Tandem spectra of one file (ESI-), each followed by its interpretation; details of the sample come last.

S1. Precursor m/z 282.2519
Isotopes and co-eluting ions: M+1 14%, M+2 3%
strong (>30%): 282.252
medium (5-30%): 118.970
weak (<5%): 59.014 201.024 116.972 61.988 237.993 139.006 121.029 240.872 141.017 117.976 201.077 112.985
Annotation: Tentative composition C18H33O2-. The selected precursor is its M+1 isotope peak. tR 26.1 min. CE 30.

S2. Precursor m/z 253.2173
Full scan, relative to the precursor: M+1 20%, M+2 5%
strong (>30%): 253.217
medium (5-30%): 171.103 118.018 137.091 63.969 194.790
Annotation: Tentative composition C16H29O2-. A better scan would help confirm this. tR 26.1 min. CE 30.

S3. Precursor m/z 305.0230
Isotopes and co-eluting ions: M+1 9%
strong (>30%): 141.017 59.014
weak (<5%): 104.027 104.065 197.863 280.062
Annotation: Probably not a sample metabolite as such: salt cluster ion, C8H12O8Na3-. A better scan would help confirm this. Estimated probability 0.95. tR 26.1 min. CE 30.

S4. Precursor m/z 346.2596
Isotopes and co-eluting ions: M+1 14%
strong (>30%): 59.014 [C2H3O2-] 235.974
medium (5-30%): 183.910 116.973 181.984
Annotation: Tentative composition C18H36NO5-. Estimated probability 0.89. tR 26.1 min. CE 30.

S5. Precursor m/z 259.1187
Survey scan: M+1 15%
strong (>30%): 121.029 [C7H5O2-] 259.120 [C12H19O6- precursor]
medium (5-30%): 133.825 256.308
Annotation: The ion is C12H19O6-. A better scan would help confirm this. Estimated probability 0.95. tR 26.1 min. CE 30.

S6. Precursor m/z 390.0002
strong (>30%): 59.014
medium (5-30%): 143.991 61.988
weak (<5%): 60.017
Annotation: Probably not a sample metabolite as such: salt cluster ion, C8H12NO11Na4-. Estimated probability 0.97. The spectrum may be mixed. tR 26.1 min. CE 30.

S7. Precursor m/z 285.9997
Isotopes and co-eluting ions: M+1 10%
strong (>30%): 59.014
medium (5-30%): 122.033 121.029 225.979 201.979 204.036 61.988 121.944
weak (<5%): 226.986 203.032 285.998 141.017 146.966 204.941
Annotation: Mass differences fit C2H4O2 to 225.979. Candidate ion formulas, none certain: C6H10ClN3O6P- (53% of fragment height). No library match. tR 26.1 min. CE 30.

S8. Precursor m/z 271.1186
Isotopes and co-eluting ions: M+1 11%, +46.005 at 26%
strong (>30%): 59.014 [C2H3O2-] 271.118 [C13H19O6- precursor] 59.000
Annotation: Tentative composition C13H19O6-. A better scan would help confirm this. Estimated probability 0.88. tR 26.1 min. CE 30.

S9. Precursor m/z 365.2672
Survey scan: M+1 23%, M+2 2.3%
strong (>30%): 283.264 [C18H35O2- (C2H3NaO2 lost)]
medium (5-30%): 119.947 365.268 [C20H38NaO4- precursor] 118.969 59.014 [C2H3O2-]
weak (<5%): 306.969 61.988 143.992 201.025 305.987 307.971 322.965 141.017 284.269
Annotation: Tentative composition C20H38NaO4-. This ion alone may not settle the call. Estimated probability 0.56. tR 26.2 min. CE 30.

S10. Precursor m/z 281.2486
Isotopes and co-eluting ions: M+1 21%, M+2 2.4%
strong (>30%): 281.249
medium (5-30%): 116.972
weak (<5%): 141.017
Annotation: Tentative composition C18H33O2-. A better scan would help confirm this. tR 26.1 min. CE 30.

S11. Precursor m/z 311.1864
strong (>30%): 223.208 [C15H27O- (C2O4 lost)] 146.966 267.197 [C16H27O3- (CO2 lost)] 83.025
Annotation: C17H27O5-; most likely C17H28O5 as [M-H]-. No structure assigned. A better scan would help confirm this. Estimated probability 0.71. The spectrum may be mixed. tR 26.2 min. CE 30.
Chance of each structure for C17H28O5 [M-H]-: 11-(2-hydroxy-3,4-dimethyl-5-oxofuran-2-yl)undecanoic acid, CC1=C(C)C(O)(CCCCCCCCCCC(=O)O)OC1=O: 0.10; COC(C)(C)CCCC(C)CC=C(C(=O)O)C(C)=CC(=O)O: 0.08; not listed: 0.82

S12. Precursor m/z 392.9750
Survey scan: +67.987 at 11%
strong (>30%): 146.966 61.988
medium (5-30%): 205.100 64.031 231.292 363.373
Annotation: Probably not a sample metabolite as such: salt cluster ion, C6H9N2O12Na4-. A better scan would help confirm this. Estimated probability 0.92. tR 26.2 min. CE 30.

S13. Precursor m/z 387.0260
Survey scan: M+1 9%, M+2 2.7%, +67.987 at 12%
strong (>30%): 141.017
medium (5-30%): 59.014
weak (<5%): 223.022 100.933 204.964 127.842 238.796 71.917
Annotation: Probably not a sample metabolite as such: salt cluster ion, C10H15O10Na4-. Estimated probability 0.89. tR 26.2 min. CE 30.

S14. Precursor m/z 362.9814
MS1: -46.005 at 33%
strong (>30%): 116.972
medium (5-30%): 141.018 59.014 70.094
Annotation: Probably not a sample metabolite as such: salt cluster ion, C8H12O8ClNa4-. Estimated probability 0.97. tR 26.1 min. CE 30.

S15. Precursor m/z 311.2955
strong (>30%): 311.297 [C20H39O2- precursor] 223.207 [C15H27O- (C5H12O lost)]
medium (5-30%): 267.196 146.966
Annotation: Tentative composition C20H39O2-. Estimated probability 0.85. The spectrum may be mixed. tR 26.1 min. CE 30.

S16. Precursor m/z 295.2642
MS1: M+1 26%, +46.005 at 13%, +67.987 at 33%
strong (>30%): 295.265 [C19H35O2- precursor] 59.014 [C2H3O2-]
medium (5-30%): 62.979
Annotation: Tentative composition C19H35O2-. A better scan would help confirm this. Estimated probability 0.83. tR 26.1 min. CE 30.

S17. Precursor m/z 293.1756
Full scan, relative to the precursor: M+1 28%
strong (>30%): 193.160 [C13H21O-] 249.187 293.176 [C17H25O4- precursor] 61.988
medium (5-30%): 208.075 [C11H12O4-•] 147.932
Annotation: The ion is C17H25O4-. A better scan would help confirm this. Estimated probability 0.95. tR 26.1 min. CE 30.

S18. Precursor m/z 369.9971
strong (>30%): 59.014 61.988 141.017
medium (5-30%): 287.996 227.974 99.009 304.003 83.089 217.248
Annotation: Probably not a sample metabolite as such: magnesium adduct ion, MgC16H9NO6Cl-. Estimated probability 0.51. The spectrum may be mixed. tR 26.1 min. CE 30.

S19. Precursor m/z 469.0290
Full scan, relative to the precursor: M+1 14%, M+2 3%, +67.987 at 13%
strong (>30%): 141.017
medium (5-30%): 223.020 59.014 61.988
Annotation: Probably not a sample metabolite as such: salt cluster ion, C12H18O12Na5-. Estimated probability 0.92. tR 26.1 min. CE 30.

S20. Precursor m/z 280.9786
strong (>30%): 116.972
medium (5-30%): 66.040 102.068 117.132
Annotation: Probably not a sample metabolite as such: salt cluster ion, C6H9O6ClNa3-. A better scan would help confirm this. Estimated probability 0.92. The spectrum may be mixed. tR 26.1 min. CE 30.

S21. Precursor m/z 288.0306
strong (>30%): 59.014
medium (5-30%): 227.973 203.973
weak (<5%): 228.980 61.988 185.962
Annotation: Candidate ion formulas, none certain: C7H15NO7PS- (91% of fragment height). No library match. The spectrum may be mixed. tR 26.1 min. CE 30.

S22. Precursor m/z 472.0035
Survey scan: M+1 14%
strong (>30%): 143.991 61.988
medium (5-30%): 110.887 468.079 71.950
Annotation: Candidate ion formulas, none certain: C13H14NO16S- (64% of fragment height). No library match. tR 26.1 min. CE 30.

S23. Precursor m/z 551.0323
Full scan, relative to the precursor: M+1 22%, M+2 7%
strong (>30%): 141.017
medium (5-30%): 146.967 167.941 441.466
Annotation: Probably not a sample metabolite as such: salt cluster ion, C14H21O14Na6-. A better scan would help confirm this. Estimated probability 0.74. tR 26.1 min. CE 30.

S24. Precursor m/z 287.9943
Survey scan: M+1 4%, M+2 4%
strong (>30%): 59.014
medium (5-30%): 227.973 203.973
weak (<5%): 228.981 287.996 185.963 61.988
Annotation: Mass differences fit C2H4O2 to 227.973. Candidate ion formulas, none certain: C6H11NO8PS- (100% of fragment height). Top candidate: [M-H]- of C6H12NO8PS. If C6H11NO8PS-: peaks explained: 227.973 C4H7NO6PS-, 203.973 C2H7NO6PS-, 59.014 C2H3O2-. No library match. tR 26.1 min. CE 30.

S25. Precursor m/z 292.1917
strong (>30%): 61.988 193.161 248.202 [C16H26NO- (CO2 lost)] 59.014 [C2H3O2-]
Annotation: Tentative composition C17H26NO3-. A better scan would help confirm this. Estimated probability 0.86. The spectrum may be mixed. tR 26.1 min. CE 30.

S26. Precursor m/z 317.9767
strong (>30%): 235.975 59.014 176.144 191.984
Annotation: Probably not a sample metabolite as such: salt cluster ion, C6H11NO8PNaK-. A better scan would help confirm this. Estimated probability 0.93. tR 26.1 min. CE 30.

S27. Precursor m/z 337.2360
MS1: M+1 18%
strong (>30%): 255.233 [C16H31O2- (C2H3NaO2 lost)]
medium (5-30%): 294.098 299.017 59.014 [C2H3O2-] 191.821
Annotation: Tentative composition C18H34NaO4-. This ion alone may not settle the call. Estimated probability 0.76. tR 26.1 min. CE 30.

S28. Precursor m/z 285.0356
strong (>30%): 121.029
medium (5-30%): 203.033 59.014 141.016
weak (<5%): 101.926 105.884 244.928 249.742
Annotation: Candidate ion formulas, none certain: C10H9N2O8- (47% of fragment height). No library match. The spectrum may be mixed. tR 26.1 min. CE 30.

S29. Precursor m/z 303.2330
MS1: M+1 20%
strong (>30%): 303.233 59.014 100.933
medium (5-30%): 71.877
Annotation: The ion is C20H31O2-. A better scan would help confirm this. tR 26.2 min. CE 30.

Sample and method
Organism: Caenorhabditis elegans
Acquired on: Thermo Orbitrap ID-X Tribrid
Material: whole worms (day 1 adults)
Method: negative mode lipidomics, C18
Genotype: osm-8(dr170) mutant
Time: day 1 adult
Medium: NGM plates with OP50, 51 mM NaCl
Run details: sample source: C.Elegans tissue
Dataset: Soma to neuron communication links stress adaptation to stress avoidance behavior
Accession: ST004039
